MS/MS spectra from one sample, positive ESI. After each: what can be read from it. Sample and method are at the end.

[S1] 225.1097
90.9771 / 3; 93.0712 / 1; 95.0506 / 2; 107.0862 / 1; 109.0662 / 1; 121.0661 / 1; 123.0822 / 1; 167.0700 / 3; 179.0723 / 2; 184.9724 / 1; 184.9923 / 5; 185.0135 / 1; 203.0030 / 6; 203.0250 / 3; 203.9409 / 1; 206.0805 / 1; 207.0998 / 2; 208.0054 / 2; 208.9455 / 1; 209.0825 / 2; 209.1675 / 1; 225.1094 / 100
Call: Ion formula probably C10H18NaO4+. RT = 0.8 min

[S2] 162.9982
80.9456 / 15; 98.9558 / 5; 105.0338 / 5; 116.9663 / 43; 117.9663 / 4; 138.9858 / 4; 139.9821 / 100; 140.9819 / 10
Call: Reads as inorganic or metal-containing ion. (p = 0.80). RT = 0.8 min

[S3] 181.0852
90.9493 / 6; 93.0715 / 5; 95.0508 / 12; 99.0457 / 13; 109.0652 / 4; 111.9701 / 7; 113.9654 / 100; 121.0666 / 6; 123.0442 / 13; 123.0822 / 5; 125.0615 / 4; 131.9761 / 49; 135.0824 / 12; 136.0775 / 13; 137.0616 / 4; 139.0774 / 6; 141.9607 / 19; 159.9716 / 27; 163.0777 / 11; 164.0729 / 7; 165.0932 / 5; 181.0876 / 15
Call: Ion formula probably C10H13O3+. A better scan would help confirm this. Some main peaks are unassigned, so the spectrum may be mixed. RT = 0.8 min

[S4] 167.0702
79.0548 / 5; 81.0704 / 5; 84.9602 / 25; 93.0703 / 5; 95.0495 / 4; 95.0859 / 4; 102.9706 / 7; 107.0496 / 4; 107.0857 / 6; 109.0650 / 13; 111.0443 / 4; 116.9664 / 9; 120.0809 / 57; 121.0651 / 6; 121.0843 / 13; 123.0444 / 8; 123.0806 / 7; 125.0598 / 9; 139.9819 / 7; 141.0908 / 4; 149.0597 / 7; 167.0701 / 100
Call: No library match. No formula scored well. Mass differences fit H2O to 149.0597, C2H2O to 125.0598, CO2 to 123.0806, CH2O2 to 121.0651. Small ions: 125.0598 C7H9O2+, 123.0806 C8H11O+, 123.0444 C7H7O2+, 121.0651 C8H9O+, 111.0443 C6H7O2+, 109.0650 C7H9O+, 107.0857 C8H11+, 107.0496 C7H7O+, 95.0859 C7H11+, 95.0495 C6H7O+, 93.0703 C7H9+, 81.0704 C6H9+, 79.0548 C6H7+. RT = 0.8 min

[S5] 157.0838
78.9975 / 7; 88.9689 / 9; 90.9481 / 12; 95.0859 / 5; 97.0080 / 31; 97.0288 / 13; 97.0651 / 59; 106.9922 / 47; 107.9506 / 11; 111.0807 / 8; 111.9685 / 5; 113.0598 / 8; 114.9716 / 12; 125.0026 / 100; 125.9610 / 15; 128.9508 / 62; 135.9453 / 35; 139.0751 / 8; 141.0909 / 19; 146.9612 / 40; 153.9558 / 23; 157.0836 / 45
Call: Ion formula probably C6H14NaO3+. The call may need more than this one scan. Some main peaks are unassigned, so the spectrum may be mixed. RT = 0.8 min

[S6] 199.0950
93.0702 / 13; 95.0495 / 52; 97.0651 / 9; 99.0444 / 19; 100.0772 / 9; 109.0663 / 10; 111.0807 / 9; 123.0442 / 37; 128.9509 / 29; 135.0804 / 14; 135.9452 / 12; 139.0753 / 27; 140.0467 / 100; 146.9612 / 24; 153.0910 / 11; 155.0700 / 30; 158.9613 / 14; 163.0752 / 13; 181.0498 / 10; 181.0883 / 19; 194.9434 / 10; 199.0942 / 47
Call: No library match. No formula scored well. Mass differences fit 2 H2O to 163.0752, CH2O2 + H2O to 135.0804. Small ions: 155.0700 C8H11O3+, 135.0804 C9H11O+, 123.0442 C7H7O2+, 111.0807 C7H11O+, 99.0444 C5H7O2+, 97.0651 C6H9O+, 95.0495 C6H7O+, 93.0702 C7H9+. RT = 0.8 min

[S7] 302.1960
81.0705 / 7 (C6H9+); 84.0819 / 4; 86.0975 / 4; 102.0916 / 100 (C5H12NO+); 103.0962 / 6; 123.0457 / 29; 123.1169 / 33 (C9H15+ (loss of C6H13NO5)); 137.0612 / 5; 139.0388 / 14 (C7H7O3+ (loss of C8H21NO2)); 147.0440 / 12 (C9H7O2+ (loss of C6H21NO3)); 151.0388 / 79 (C8H7O3+ (loss of C7H21NO2)); 152.0443 / 6; 153.0564 / 3; 163.0390 / 6 (C9H7O3+ (loss of C6H21NO2)); 165.0544 / 8 (C9H9O3+ (loss of C6H19NO2)); 181.0492 / 9; 193.0495 / 7; 207.0683 / 3; 285.0804 / 4; 302.1958 / 74 (C15H28NO5+ (precursor))
Call: Likely CC1(C)CC(OC(=O)CCC(=O)O)CC(C)(C)N1CCO (C15H27NO5, [M+H]+). (p = 0.70). RT = 0.8 min.
Chance of each structure for C15H27NO5 [M+H]+: CC1(C)CC(OC(=O)CCC(=O)O)CC(C)(C)N1CCO: 0.70; something else: 0.30

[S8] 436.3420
119.9432 / 3; 123.0452 / 6; 140.0694 / 11; 149.0232 / 100 (C8H5O3+); 150.0284 / 4; 167.0234 / 3; 167.0359 / 17; 369.1169 / 4
Call: Likely formula C26H42O4 ([M+NH4]+, ion C26H46NO4+). Likely class: Benzene and substituted derivatives. A better scan would help confirm this. (p = 0.87). RT = 0.7 min.
Chance of each structure for C26H42O4 [M+NH4]+: Dinonyl phthalate, CCCCCCCCCOC(=O)c1ccccc1C(=O)OCCCCCCCCC: 0.10; Octyl decyl phthalate, CCCCCCCCCCOC(=O)c1ccccc1C(=O)OCCCCCCCC: 0.05; 1-O-heptyl 2-O-undecyl benzene-1,2-dicarboxylate, CCCCCCCCCCCOC(=O)c1ccccc1C(=O)OCCCCCCC: 0.03; bis(2-ethylheptyl) benzene-1,2-dicarboxylate, CCCCCC(CC)COC(=O)c1ccccc1C(=O)OCC(CC)CCCCC: 0.03; something else: 0.79

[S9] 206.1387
76.0763 / 100 (C3H10NO+ (loss of C6H10O3)); 81.0708 / 4; 85.0658 / 7 (C5H9O+ (loss of C4H11NO3)); 87.0451 / 7 (C4H7O2+ (loss of C5H13NO2)); 95.0501 / 7 (C6H7O+ (loss of C3H13NO3)); 102.0553 / 29 (C4H8NO2+ (loss of C5H12O2)); 103.0765 / 4; 105.0707 / 4; 113.0613 / 7; 147.0815 / 4; 149.0612 / 7; 149.0979 / 8; 161.0130 / 7; 161.0617 / 8; 162.0936 / 14; 167.0712 / 3; 170.1174 / 19 (C9H16NO2+ (loss of 2 H2O)); 174.9870 / 7; 184.9718 / 33; 188.1279 / 44 (C9H18NO3+ (loss of H2O)); 189.1329 / 12; 206.1382 / 89 (C9H20NO4+ (precursor))
Call: Likely Dexpanthenol, CC(C)(CO)C(O)C(=O)NCCCO or a close isomer (C9H19NO4, [M+H]+). (p = 0.77). RT = 0.8 min.
Chance of each structure for C9H19NO4 [M+H]+: Dexpanthenol, CC(C)(CO)C(O)C(=O)NCCCO: 0.48; CC(O)CNC(=O)C(O)C(C)(C)CO (in silico): 0.04; something else: 0.48

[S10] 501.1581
137.0615 / 5; 138.8788 / 1; 140.0698 / 10; 153.8647 / 1; 206.0582 / 6 (C11H10O4+•); 207.0645 / 2 (C11H11O4+); 213.1117 / 1 (C11H17O4+); 312.8493 / 1; 317.0834 / 18 (C11H18NaO9+ (loss of C9H12O4)); 318.0898 / 2; 369.1169 / 2 (C15H22NaO9+ (loss of C5H8O4)); 501.1575 / 100 (C20H30NaO13+ (precursor))
Call: [M+Na]+ of C20H30O13; a weak lead is COc1cc(OC)c(OC2OC(COC3OCC(O)(CO)C3O)C(O)C(O)C2O)c(OC)c1 or something close to it. Likely class: Organooxygen compounds. (p = 0.51). RT = 0.8 min

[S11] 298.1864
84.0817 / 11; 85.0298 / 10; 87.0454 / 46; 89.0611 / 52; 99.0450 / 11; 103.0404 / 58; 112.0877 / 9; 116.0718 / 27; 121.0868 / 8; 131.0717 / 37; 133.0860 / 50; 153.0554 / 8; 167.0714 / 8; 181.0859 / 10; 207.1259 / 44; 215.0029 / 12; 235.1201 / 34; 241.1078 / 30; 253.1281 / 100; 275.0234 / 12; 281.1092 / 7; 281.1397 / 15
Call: Ion formula C12H28NO7+; adduct and structure open. A better scan would help confirm this. RT = 0.7 min

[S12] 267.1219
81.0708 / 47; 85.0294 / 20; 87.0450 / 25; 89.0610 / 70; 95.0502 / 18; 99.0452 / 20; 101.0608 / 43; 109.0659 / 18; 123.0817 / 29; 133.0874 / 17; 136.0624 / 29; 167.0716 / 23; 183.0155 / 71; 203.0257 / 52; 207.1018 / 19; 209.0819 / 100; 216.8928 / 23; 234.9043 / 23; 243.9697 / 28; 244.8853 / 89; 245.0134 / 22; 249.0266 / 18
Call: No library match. No formula scored well. Mass differences fit C2H4O2 to 207.1018. RT = 0.8 min

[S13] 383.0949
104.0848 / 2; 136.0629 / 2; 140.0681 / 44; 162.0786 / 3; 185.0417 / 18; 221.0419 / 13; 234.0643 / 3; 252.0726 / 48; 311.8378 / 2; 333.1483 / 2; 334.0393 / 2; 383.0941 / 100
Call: Ion formula probably C15H20NaO10+. RT = 0.8 min

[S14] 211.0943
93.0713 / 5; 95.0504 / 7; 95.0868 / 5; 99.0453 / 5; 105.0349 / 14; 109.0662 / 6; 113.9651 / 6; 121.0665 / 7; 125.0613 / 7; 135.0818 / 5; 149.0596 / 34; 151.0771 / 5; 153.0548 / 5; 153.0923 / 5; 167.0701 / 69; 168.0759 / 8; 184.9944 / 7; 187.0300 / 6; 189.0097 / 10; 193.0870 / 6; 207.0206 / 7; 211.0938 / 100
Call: Ion formula probably C9H16NaO4+. A better scan would help confirm this. RT = 0.7 min

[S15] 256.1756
89.0602 / 56 (C4H9O2+ (loss of C6H17NO4)); 90.0642 / 3; 133.0859 / 38 (C6H13O3+ (loss of C4H13NO3)); 140.0681 / 100; 177.1148 / 6; 215.0622 / 3; 239.1485 / 49 (C10H23O6+ (loss of NH3)); 240.1563 / 8
Call: Ion formula probably C10H26NO6+. A better scan would help confirm this. (p = 0.82). RT = 0.8 min.
Chance of each structure for C10H22O6 [M+NH4]+: pentaethylene glycol, OCCOCCOCCOCCOCCO: 0.14; something else: 0.86

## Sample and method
Listed for the study as a whole: Homo sapiens, environmental samples
Instrument: Orbitrap (Q-Exactive)
Study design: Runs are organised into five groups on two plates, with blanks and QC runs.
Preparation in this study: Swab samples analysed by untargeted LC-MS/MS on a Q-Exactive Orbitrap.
Material: swab
